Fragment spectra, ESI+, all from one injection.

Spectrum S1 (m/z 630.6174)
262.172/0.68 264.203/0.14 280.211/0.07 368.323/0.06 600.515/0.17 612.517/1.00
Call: Composition C42H80NO2+; not identified further. A better scan would help confirm this. Some main peaks are unassigned, so the spectrum may be mixed. RT = 1483 s

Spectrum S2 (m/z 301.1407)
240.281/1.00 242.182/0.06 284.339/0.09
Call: Best ion formula, uncertain: C16H22NaO4+. A better scan would help confirm this. Some main peaks are unassigned, so the spectrum may be mixed. RT = 1488 s

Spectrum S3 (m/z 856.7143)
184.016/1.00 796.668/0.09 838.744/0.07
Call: A weak lead: PC O-42:2, C50H98NO7P, [M+H]+. A better scan would help confirm this. RT = 1491 s

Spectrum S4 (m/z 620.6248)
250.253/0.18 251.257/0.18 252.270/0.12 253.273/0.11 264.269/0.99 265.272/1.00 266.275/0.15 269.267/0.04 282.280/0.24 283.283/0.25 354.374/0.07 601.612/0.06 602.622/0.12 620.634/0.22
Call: Best ion formula, uncertain: C41H80NO2+. What was isolated is the M+2 isotope of that ion. RT = 1496 s

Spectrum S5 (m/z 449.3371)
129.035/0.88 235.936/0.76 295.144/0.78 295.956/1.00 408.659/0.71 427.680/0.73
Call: Best ion formula, uncertain: C26H45N2O4+. A better scan would help confirm this. RT = 1497 s

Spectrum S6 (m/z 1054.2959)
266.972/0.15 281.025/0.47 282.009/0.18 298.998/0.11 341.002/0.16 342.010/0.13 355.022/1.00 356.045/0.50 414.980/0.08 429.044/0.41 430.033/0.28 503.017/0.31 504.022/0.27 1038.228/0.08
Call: Reads as siloxane background ion. A better scan would help confirm this. RT = 1499 s

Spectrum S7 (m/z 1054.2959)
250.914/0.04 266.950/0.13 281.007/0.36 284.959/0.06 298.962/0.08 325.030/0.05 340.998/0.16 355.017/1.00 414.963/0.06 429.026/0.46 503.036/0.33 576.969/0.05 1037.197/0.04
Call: Reads as siloxane background ion. A better scan would help confirm this. RT = 1499 s

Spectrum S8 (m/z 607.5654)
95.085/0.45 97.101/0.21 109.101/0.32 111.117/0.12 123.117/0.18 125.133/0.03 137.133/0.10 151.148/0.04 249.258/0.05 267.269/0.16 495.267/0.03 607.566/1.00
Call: Composition C39H75O4+; not identified further. Likely class: Glycerolipids. RT = 1501 s

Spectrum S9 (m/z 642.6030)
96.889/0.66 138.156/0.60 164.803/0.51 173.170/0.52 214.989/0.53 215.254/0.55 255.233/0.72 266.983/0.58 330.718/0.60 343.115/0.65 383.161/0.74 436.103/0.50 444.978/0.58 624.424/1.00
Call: Best ion formula, uncertain: C39H80NO5+. RT = 1504 s

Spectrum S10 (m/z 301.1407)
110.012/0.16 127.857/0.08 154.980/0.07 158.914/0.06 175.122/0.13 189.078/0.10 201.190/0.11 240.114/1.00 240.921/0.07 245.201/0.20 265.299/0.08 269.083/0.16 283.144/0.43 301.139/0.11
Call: Best ion formula, uncertain: C16H22NaO4+. A better scan would help confirm this. RT = 1511 s

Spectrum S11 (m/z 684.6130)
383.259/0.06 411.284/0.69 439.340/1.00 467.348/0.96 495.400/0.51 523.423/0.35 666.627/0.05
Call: Composition C41H82NO6+; not identified further. A better scan would help confirm this. Some main peaks are unassigned, so the spectrum may be mixed. RT = 1512 s

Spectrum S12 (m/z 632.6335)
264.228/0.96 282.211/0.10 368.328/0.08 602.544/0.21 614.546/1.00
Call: Composition C42H82NO2+; not identified further. A better scan would help confirm this. Some main peaks are unassigned, so the spectrum may be mixed. RT = 1514 s

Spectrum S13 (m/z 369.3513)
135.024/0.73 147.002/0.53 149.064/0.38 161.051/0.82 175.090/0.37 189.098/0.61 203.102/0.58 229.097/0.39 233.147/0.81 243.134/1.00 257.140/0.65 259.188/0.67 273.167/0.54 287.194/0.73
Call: Composition C27H45+; not identified further. A better scan would help confirm this. Some main peaks are unassigned, so the spectrum may be mixed. RT = 1514 s

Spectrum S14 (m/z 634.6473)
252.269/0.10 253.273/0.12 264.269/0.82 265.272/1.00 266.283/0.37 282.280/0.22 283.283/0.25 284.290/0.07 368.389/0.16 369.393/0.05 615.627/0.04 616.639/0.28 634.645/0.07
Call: Losses from the precursor: H2O to 616.639. Best ion formula, uncertain: C42H84NO2+. RT = 1515 s.
Candidates for C42H83NO2 [M+H]+, with the chance of each: N-[(E,2S,3R)-3-hydroxyoctadec-4-en-2-yl]tetracosanamide, CCCCCCCCCCCCCC=CC(O)C(C)NC(=O)CCCCCCCCCCCCCCCCCCCCCCC, p=12%; CCCCCCCCCCCCCC=CC(O)CCNC(=O)CCCCCCCCCCCCCCCCCCCCCCC (in silico), p=5%; CCCCCCCCCCCCCC=CCC(CO)NC(=O)CCCCCCCCCCCCCCCCCCCCCCC (in silico), p=3%; something else, p=80%

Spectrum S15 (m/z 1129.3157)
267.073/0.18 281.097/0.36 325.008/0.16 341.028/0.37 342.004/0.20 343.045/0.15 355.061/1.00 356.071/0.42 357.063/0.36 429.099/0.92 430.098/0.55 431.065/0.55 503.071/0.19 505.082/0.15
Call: Reads as siloxane background ion. A better scan would help confirm this. RT = 1522 s

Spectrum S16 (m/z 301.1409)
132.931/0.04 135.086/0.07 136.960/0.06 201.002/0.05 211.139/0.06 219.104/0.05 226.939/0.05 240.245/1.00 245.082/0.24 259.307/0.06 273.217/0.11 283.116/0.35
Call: Best ion formula, uncertain: C16H22NaO4+. A better scan would help confirm this. Some main peaks are unassigned, so the spectrum may be mixed. RT = 1527 s

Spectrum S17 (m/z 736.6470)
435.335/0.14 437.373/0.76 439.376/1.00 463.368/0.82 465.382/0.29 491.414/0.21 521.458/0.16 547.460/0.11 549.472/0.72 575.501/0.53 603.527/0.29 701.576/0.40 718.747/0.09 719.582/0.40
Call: Best ion formula, uncertain: C45H86NO6+. A better scan would help confirm this. RT = 1529 s

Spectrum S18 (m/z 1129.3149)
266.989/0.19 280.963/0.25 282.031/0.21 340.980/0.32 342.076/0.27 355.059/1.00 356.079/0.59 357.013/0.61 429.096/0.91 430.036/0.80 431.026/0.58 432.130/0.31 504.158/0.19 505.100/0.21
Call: Reads as siloxane background ion. A better scan would help confirm this. RT = 1531 s

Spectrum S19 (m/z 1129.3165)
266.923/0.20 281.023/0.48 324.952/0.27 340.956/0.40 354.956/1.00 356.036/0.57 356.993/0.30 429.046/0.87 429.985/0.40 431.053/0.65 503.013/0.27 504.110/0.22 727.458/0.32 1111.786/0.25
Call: Reads as siloxane background ion. A better scan would help confirm this. RT = 1533 s

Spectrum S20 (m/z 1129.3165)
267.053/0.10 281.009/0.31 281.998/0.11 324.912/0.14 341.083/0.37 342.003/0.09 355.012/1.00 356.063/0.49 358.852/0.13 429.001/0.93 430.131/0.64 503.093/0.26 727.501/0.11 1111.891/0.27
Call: Reads as siloxane background ion. A better scan would help confirm this. RT = 1534 s

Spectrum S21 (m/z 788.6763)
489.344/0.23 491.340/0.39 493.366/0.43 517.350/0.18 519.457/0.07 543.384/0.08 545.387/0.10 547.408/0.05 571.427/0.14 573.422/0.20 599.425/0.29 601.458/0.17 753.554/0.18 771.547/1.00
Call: Best ion formula, uncertain: C49H90NO6+. Some main peaks are unassigned, so the spectrum may be mixed. RT = 1535 s

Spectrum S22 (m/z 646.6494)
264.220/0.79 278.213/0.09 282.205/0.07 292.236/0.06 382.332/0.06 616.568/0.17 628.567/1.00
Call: Composition C43H84NO2+; not identified further. A better scan would help confirm this. Some main peaks are unassigned, so the spectrum may be mixed. RT = 1539 s

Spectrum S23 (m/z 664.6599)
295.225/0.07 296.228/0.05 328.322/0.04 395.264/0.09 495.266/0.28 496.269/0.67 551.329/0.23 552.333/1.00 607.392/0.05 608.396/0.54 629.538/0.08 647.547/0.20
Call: Best ion formula, uncertain: C43H86NO3+. Some main peaks are unassigned, so the spectrum may be mixed. RT = 1539 s

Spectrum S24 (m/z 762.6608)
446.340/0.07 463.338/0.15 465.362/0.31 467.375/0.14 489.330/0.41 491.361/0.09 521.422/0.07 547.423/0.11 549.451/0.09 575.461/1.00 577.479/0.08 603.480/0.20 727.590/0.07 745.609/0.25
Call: Composition C47H88NO6+; not identified further. A better scan would help confirm this. Some main peaks are unassigned, so the spectrum may be mixed. RT = 1540 s

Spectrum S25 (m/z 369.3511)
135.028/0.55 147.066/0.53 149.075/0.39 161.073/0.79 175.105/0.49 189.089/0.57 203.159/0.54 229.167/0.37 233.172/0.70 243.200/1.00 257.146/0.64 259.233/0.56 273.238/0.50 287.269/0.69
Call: Composition C27H45+; not identified further. A better scan would help confirm this. Some main peaks are unassigned, so the spectrum may be mixed. RT = 1543 s

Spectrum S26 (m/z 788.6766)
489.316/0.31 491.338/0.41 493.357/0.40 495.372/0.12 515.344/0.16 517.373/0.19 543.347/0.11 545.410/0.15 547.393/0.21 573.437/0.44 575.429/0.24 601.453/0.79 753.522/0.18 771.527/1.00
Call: Best ion formula, uncertain: C49H90NO6+. A better scan would help confirm this. Some main peaks are unassigned, so the spectrum may be mixed. RT = 1543 s

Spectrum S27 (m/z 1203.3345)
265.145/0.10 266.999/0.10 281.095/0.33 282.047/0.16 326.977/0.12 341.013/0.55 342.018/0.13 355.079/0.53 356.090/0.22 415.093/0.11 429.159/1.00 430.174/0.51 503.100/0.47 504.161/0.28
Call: Reads as siloxane background ion. A better scan would help confirm this. RT = 1545 s

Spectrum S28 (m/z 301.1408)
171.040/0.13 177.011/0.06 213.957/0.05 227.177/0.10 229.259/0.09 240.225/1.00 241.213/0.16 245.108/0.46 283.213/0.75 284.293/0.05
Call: Best ion formula, uncertain: C16H22NaO4+. A better scan would help confirm this. Some main peaks are unassigned, so the spectrum may be mixed. RT = 1549 s

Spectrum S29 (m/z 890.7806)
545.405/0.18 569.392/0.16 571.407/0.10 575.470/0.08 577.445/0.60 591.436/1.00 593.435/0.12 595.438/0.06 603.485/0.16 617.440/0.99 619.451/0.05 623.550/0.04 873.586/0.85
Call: Best ion formula, uncertain: C55H104NO7+. A better scan would help confirm this. Some main peaks are unassigned, so the spectrum may be mixed. RT = 1549 s

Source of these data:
Instrument: LTQ Velos ETD
Method: LC-MS/MS lipidomics positive mode
Run type: pooled QC
Title: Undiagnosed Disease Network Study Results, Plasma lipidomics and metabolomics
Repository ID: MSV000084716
